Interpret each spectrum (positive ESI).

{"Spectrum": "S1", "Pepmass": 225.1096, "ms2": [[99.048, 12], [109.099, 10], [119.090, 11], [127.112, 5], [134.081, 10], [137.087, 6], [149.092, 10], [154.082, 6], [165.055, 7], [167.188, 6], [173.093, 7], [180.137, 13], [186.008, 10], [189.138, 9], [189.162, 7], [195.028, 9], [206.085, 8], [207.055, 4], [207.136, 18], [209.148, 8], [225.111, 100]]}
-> Best ion formula, uncertain: C10H18NaO4+. This scan alone may not settle the call. Observed at 0.9 min.

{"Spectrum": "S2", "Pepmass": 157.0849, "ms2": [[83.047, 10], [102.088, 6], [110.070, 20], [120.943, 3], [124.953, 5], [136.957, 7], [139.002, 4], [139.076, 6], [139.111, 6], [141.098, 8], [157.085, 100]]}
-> Best ion formula, uncertain: C8H13O3+. This scan alone may not settle the call. Observed at 0.9 min.

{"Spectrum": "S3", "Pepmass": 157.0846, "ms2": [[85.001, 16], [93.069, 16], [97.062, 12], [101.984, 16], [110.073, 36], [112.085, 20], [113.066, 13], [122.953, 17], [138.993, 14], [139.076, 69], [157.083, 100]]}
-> Best ion formula, uncertain: C6H14NaO3+. This scan alone may not settle the call. Observed at 0.9 min.

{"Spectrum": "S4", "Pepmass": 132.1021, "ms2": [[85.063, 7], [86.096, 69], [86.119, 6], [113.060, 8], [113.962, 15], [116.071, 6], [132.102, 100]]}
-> Ion C6H14NO2+, likely [M+H]+ of C6H13NO2; structure open. Likely class: Carboxylic acids and derivatives. Observed at 0.8 min.
Ranked candidates for C6H13NO2 [M+H]+: 17% Leucine, CC(C)CC(N)C(=O)O; 4% Isoleucine, CCC(C)C(N)C(=O)O; 79% not listed
Peak assignments: 132.102: C6H14NO2+ (precursor); 116.071: C5H10NO2+; 86.096: C5H12N+

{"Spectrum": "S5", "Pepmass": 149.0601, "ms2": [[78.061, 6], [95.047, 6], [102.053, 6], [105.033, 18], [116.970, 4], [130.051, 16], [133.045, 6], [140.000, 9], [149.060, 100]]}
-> Ion C9H9O2+, likely [M+H]+ of C9H8O2; structure open. Observed at 0.9 min.

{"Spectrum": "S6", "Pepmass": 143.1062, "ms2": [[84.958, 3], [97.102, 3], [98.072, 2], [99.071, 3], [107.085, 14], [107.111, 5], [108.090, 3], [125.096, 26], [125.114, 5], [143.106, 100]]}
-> Tentatively gamma-Octanolactone, CCCCC1CCC(=O)O1 (C8H14O2, [M+H]+). Observed at 0.8 min.
Ranked candidates for C8H14O2 [M+H]+: 52% gamma-Octanolactone, CCCCC1CCC(=O)O1; 6% 6,7-dimethyloxepan-2-one, CC1CCCC(=O)OC1C; 42% not listed
Peak assignments: 143.106: C8H15O2+ (precursor); 125.096: C8H13O+; 107.085: C8H11+; 97.102: C7H13+

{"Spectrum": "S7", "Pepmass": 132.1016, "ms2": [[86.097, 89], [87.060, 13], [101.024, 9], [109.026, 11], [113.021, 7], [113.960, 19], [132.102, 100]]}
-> Ion C6H14NO2+, likely [M+H]+ of C6H13NO2; structure open. Likely class: Carboxylic acids and derivatives. This scan alone may not settle the call. Observed at 0.8 min.
Ranked candidates for C6H13NO2 [M+H]+: 16% Isoleucine, CCC(C)C(N)C(=O)O; 3% Leucine, CC(C)CC(N)C(=O)O; 81% not listed
Peak assignments: 132.102: C6H14NO2+ (precursor); 86.097: C5H12N+

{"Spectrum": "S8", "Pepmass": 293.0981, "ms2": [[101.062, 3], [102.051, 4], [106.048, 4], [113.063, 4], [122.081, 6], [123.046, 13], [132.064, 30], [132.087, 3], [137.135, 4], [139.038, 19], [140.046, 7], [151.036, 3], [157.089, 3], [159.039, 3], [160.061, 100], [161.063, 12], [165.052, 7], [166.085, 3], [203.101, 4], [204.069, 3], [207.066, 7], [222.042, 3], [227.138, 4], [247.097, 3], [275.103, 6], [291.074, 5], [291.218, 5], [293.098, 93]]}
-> Tentatively EDTA, O=C(O)CN(CCN(CC(=O)O)CC(=O)O)CC(=O)O (C10H16N2O8, [M+H]+). Likely class: Carboxylic acids and derivatives. Observed at 0.9 min.
Ranked candidates for C10H16N2O8 [M+H]+: 58% EDTA, O=C(O)CN(CCN(CC(=O)O)CC(=O)O)CC(=O)O; 5% O=COCN(CCN(CC(=O)O)CC(=O)O)COC=O; 5% EDDS, O=C(O)CC(NCCNC(CC(=O)O)C(=O)O)C(=O)O; 32% not listed
Peak assignments: 293.098: C10H17N2O8+ (precursor); 165.052: C4H9N2O5+; 160.061: C6H10NO4+; 139.038: C7H7O3+; 132.064: C5H10NO3+; 122.081: C4H12NO3+

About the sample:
Source given for the study: Homo sapiens
Instrument: maXis
Preparation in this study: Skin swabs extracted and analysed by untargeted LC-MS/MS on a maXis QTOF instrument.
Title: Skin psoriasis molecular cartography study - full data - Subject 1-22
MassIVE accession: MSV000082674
